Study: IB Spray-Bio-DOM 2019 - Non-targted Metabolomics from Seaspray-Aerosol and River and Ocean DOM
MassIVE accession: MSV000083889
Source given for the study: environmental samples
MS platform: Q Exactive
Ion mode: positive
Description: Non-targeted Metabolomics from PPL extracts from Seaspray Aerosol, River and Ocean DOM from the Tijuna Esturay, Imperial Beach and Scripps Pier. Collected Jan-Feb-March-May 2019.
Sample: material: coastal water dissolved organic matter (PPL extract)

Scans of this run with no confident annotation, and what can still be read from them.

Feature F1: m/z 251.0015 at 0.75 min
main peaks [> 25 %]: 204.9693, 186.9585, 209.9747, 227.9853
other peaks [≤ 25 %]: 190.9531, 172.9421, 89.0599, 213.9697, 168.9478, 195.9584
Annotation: Likely inorganic or metal-containing ion. (p = 0.80)

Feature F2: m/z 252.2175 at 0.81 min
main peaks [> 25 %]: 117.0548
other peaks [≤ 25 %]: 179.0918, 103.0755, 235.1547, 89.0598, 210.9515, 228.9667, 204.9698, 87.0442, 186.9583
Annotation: Best ion formula, uncertain: C12H30NO4+. (p = 0.53).
Peak formulas, by exact mass: 117.0548: C5H9O3+ | 103.0755: C5H11O2+ | 89.0598: C4H9O2+ | 87.0442: C4H7O2+

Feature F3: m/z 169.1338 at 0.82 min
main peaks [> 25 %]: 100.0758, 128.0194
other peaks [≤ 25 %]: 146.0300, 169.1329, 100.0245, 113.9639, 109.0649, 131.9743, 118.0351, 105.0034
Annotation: Best ion formula, uncertain: C9H17N2O+. (p = 0.66).
Peak formulas, by exact mass: 169.1329: precursor | 109.0649: C7H9O+ | 100.0758: C5H10NO+

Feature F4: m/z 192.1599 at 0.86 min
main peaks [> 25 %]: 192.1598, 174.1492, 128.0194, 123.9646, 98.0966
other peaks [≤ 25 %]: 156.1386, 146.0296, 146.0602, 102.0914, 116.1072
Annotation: [M+H]+ of C9H21NO3; best candidate, uncertain: Triisopropanolamine, CC(O)CN(CC(C)O)CC(C)O. Class: Organonitrogen compounds. (p = 0.68).
Peak formulas, by exact mass: 192.1598: precursor | 174.1492: C9H20NO2+ | 156.1386: C9H18NO+ | 116.1072: C6H14NO+ | 102.0914: C5H12NO+ | 98.0966: C6H12N+
Possible structures for C9H21NO3 [M+H]+ (probability): Triisopropanolamine, CC(O)CN(CC(C)O)CC(C)O: 0.68 | something else: 0.32

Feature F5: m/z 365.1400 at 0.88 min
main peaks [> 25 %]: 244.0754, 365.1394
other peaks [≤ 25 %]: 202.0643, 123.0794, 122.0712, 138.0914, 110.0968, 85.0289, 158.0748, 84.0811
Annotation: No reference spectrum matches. No formula scored well. By mass alone: 138.0914 C8H12NO+, 122.0712 C6H8N3+, 110.0968 C7H12N+.

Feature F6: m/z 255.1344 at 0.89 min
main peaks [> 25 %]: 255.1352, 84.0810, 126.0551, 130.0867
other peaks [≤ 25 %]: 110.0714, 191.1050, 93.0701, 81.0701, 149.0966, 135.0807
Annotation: The ion is C12H19N2O4+. This scan alone may not settle the call. (p = 0.93).
Peak formulas, by exact mass: 255.1352: precursor | 149.0966: C10H13O+ | 135.0807: C9H11O+ | 130.0867: C6H12NO2+ | 126.0551: C6H8NO2+ | 93.0701: C7H9+ | 84.0810: C5H10N+ | 81.0701: C6H9+

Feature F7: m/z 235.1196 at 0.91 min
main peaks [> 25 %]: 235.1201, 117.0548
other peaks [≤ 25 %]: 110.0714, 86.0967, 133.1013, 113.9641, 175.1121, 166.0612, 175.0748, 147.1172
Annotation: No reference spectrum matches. No formula scored well. By mass alone: 117.0548 C5H9O3+, 110.0714 C5H8N3+, 86.0967 C5H12N+. Often a marker: 110.0714 (histidine immonium), 86.0967 (leucine or isoleucine immonium); isomers are possible.

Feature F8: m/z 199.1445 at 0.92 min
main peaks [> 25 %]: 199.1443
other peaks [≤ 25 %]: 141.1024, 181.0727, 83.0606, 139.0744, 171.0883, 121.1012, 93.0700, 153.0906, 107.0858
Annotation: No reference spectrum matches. No formula scored well. By mass alone: 141.1024 C7H13N2O+, 121.1012 C9H13+, 107.0858 C8H11+, 93.0700 C7H9+, 83.0606 C4H7N2+.

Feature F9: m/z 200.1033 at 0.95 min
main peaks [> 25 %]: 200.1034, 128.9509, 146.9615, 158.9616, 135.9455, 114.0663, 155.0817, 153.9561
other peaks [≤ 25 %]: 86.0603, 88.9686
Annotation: Best ion formula, uncertain: C8H14N3O3+. This scan alone may not settle the call. Some main peaks are unassigned, so the spectrum may be mixed.

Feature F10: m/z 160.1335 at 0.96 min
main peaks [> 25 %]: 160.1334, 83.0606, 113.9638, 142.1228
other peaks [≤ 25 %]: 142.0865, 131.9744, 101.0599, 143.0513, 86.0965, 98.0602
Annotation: The ion is C8H18NO2+.

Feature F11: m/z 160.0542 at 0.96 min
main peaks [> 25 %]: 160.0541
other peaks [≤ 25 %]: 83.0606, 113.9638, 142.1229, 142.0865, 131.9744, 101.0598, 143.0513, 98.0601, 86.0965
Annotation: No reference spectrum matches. No formula scored well. By mass alone: 101.0598 C5H9O2+, 98.0601 C5H8NO+, 83.0606 C4H7N2+.

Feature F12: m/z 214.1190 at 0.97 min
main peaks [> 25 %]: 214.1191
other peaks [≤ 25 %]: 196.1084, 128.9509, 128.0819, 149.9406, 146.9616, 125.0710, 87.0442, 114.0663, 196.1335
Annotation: Best ion formula, uncertain: C9H16N3O3+. The call may need more than this one scan. (p = 0.81).
Peak formulas, by exact mass: 214.1191: precursor | 196.1084: C9H14N3O2+ | 128.0819: C5H10N3O+ | 125.0710: C6H9N2O+ | 114.0663: C4H8N3O+ | 87.0442: C4H7O2+

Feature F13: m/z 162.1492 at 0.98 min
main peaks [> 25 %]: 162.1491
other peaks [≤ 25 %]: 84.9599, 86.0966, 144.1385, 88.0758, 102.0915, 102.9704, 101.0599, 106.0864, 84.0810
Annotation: Ion C8H20NO2+, likely [M+H]+ of C8H19NO2; structure open. (p = 0.83).
Peak formulas, by exact mass: 162.1491: precursor | 144.1385: C8H18NO+ | 106.0864: C4H12NO2+ | 102.0915: C5H12NO+ | 88.0758: C4H10NO+ | 86.0966: C5H12N+ | 84.0810: C5H10N+
Possible structures (probability): 2-[butyl(2-hydroxyethyl)amino]ethanol, CCCCN(CCO)CCO as [M+H]+: 0.12 | octanoate, CCCCCCCC(=O)O as [M+NH4]+: 0.04 | something else: 0.84

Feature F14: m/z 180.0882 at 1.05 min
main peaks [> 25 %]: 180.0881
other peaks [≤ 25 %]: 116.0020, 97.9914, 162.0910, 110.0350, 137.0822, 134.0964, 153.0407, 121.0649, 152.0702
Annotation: Best ion formula, uncertain: C7H10N5O+. The call may need more than this one scan.

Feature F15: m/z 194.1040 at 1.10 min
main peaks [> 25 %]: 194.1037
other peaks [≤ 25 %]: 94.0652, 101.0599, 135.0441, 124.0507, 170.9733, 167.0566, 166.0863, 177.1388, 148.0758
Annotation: Best ion formula, uncertain: C8H12N5O+. The call may need more than this one scan.

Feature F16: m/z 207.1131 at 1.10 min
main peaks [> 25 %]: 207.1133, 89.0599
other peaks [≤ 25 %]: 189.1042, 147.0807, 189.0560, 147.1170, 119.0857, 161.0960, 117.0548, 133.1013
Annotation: Ion C11H15N2O2+, likely [M+H]+ of C11H14N2O2; structure open. (p = 0.76).
Peak formulas, by exact mass: 207.1133: precursor | 147.0807: C10H11O+ | 119.0857: C9H11+

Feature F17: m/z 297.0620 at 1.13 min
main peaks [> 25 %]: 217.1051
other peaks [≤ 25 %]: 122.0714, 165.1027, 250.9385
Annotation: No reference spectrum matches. Candidate ion formulas, none certain: C14H17O3S2+ 0.39. Precursor loses SO3 to 217.1051.

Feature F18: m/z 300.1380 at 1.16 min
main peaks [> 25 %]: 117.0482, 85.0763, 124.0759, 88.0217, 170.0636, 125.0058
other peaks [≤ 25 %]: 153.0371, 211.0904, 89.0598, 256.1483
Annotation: Ion C13H22N3O3S+, likely [M+H]+ of C13H21N3O3S; structure open. (p = 0.86).
Peak formulas, by exact mass: 256.1483: C12H22N3OS+ | 211.0904: C10H15N2OS+ | 170.0636: C8H12NOS+ | 153.0371: C8H9OS+ | 125.0058: C6H5OS+ | 124.0759: C7H10NO+ | 117.0482: C4H9N2S+ | 88.0217: C3H6NS+ | 85.0763: C4H9N2+

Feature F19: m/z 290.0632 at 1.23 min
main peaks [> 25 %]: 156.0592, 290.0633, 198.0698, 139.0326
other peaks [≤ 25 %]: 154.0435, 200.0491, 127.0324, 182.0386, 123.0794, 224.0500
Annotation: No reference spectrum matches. Candidate ion formulas, none certain: C10H16N3O3S2+ 0.59. If right, neutral C10H15N3O3S2, [M+H]+. Under C10H16N3O3S2+: fragments: 224.0500 C9H10N3O2S+, 200.0491 C7H10N3O2S+, 198.0698 C8H12N3OS+, 182.0386 C7H8N3OS+, 156.0592 C6H10N3S+, 154.0435 C6H8N3S+, 139.0326 C6H7N2S+, 127.0324 C5H7N2S+.

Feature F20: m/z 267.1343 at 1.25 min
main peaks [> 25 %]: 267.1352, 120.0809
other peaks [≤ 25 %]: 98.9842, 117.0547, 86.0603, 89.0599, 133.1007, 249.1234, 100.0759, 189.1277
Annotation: The ion is C13H19N2O4+. This scan alone may not settle the call. (p = 0.91).
Peak formulas, by exact mass: 267.1352: precursor | 249.1234: C13H17N2O3+ | 120.0809: C8H10N+ | 117.0547: C5H9O3+ | 100.0759: C5H10NO+ | 89.0599: C4H9O2+ | 86.0603: C4H8NO+

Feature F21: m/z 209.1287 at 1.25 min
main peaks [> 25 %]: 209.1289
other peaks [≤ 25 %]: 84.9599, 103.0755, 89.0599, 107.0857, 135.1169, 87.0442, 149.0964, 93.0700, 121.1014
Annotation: Best ion formula, uncertain: C11H17N2O2+. This scan alone may not settle the call. (p = 0.82).
Peak formulas, by exact mass: 209.1289: precursor | 149.0964: C10H13O+ | 135.1169: C10H15+ | 121.1014: C9H13+ | 107.0857: C8H11+ | 103.0755: C5H11O2+ | 93.0700: C7H9+ | 87.0442: C4H7O2+

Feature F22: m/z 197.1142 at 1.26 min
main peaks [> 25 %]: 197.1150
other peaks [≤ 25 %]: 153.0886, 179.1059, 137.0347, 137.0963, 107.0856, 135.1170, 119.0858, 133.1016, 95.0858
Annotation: Best ion formula, uncertain: C7H13N6O+. The call may need more than this one scan.

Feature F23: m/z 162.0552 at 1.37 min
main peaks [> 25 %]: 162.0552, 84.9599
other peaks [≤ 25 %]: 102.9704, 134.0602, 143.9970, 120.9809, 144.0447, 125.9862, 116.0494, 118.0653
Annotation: Best ion formula, uncertain: C9H8NO2+.

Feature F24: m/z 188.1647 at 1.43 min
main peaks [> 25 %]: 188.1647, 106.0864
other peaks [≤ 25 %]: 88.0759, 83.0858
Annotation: [M+H]+ of C10H21NO2; best candidate, uncertain: Cyclohexyldiethanolamine, OCCN(CCO)C1CCCCC1. Class: Organonitrogen compounds. (p = 0.68).
Peak formulas, by exact mass: 188.1647: precursor | 106.0864: C4H12NO2+ | 88.0759: C4H10NO+ | 83.0858: C6H11+
Possible structures for C10H21NO2 [M+H]+ (probability): Cyclohexyldiethanolamine, OCCN(CCO)C1CCCCC1: 0.68 | something else: 0.32

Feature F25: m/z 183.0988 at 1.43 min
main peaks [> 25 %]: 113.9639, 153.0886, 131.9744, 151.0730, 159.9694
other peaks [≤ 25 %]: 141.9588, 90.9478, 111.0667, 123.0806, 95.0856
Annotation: Likely inorganic or metal-containing ion. This scan alone may not settle the call. (p = 0.76)

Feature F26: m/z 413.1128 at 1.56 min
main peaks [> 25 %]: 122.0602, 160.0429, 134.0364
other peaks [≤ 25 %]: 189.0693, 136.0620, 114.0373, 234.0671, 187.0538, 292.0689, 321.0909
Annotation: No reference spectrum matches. Candidate ion formulas, none certain: C16H21N4O7S+ 0.59. If right, neutral C16H20N4O7S, [M+H]+. Under C16H21N4O7S+: peaks explained: 321.0909 C15H17N2O4S+, 160.0429 C6H10NO2S+, 122.0602 C7H8NO+, 114.0373 C5H8NS+.

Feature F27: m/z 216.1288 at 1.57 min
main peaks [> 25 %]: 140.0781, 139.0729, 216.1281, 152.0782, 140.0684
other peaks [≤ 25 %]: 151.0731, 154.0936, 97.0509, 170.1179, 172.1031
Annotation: The ion is C7H15N6O2+. The selected precursor is its M+1 isotope peak.

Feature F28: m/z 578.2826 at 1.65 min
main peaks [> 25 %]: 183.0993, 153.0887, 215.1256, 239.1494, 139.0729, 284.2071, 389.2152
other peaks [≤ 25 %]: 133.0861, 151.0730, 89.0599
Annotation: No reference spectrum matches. No formula scored well. By mass alone: 89.0599 C4H9O2+.

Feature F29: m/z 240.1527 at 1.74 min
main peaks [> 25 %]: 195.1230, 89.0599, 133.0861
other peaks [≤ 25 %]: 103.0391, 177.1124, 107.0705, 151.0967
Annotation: Likely pentaethylene glycol, OCCOCCOCCOCCOCCO (C10H22O6, [M+H]+). Class: Organooxygen compounds. The selected precursor is its M+1 isotope peak. (p = 0.83)

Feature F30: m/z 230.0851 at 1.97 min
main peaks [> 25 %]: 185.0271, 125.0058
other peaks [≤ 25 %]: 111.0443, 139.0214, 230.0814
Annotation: Best ion formula, uncertain: C10H16NO3S+. (p = 0.55).
Peak formulas, by exact mass: 185.0271: C8H9O3S+ | 139.0214: C7H7OS+ | 125.0058: C6H5OS+ | 111.0443: C6H7O2+

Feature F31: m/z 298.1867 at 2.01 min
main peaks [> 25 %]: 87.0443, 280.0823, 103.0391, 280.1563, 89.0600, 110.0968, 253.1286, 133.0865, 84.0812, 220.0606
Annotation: The ion is C12H28NO7+. This scan alone may not settle the call. (p = 0.92).
Peak formulas, by exact mass: 253.1286: C10H21O7+ | 103.0391: C4H7O3+ | 89.0600: C4H9O2+ | 87.0443: C4H7O2+

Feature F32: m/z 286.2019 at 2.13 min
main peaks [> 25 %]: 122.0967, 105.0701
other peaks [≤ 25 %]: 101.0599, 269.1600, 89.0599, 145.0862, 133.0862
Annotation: Best ion formula, uncertain: C15H28NO4+. (p = 0.70).
Peak formulas, by exact mass: 145.0862: C7H13O3+ | 122.0967: C8H12N+ | 105.0701: C8H9+ | 101.0599: C5H9O2+

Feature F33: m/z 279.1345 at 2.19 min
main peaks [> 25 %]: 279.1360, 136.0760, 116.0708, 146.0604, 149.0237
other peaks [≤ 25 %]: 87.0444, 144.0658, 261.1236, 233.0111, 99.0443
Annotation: [M+H]+ of C14H18N2O4; probably tyrosyl-proline, NC(Cc1ccc(O)cc1)C(=O)N1CCCC1C(=O)O or a near isomer. Class: Carboxylic acids and derivatives. (p = 0.74).
Peak formulas, by exact mass: 279.1360: precursor | 261.1236: C14H17N2O3+ | 149.0237: C8H5O3+ | 146.0604: C9H8NO+ | 144.0658: C6H10NO3+ | 136.0760: C8H10NO+ | 116.0708: C5H10NO2+ | 99.0443: C5H7O2+ | 87.0444: C4H7O2+
Possible structures for C14H18N2O4 [M+H]+ (probability): tyrosyl-proline, NC(Cc1ccc(O)cc1)C(=O)N1CCCC1C(=O)O: 0.21 | something else: 0.79

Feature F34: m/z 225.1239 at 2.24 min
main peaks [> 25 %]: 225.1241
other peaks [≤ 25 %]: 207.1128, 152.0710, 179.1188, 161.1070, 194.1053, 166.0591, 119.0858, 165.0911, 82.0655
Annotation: Ion C11H17N2O3+, likely [M+H]+ of C11H16N2O3; structure open. (p = 0.83).
Peak formulas, by exact mass: 225.1241: precursor | 207.1128: C11H15N2O2+ | 194.1053: C10H14N2O2+• | 179.1188: C10H15N2O+ | 165.0911: C10H13O2+ | 161.1070: C10H13N2+ | 152.0710: C8H10NO2+ | 119.0858: C9H11+ | 82.0655: C5H8N+
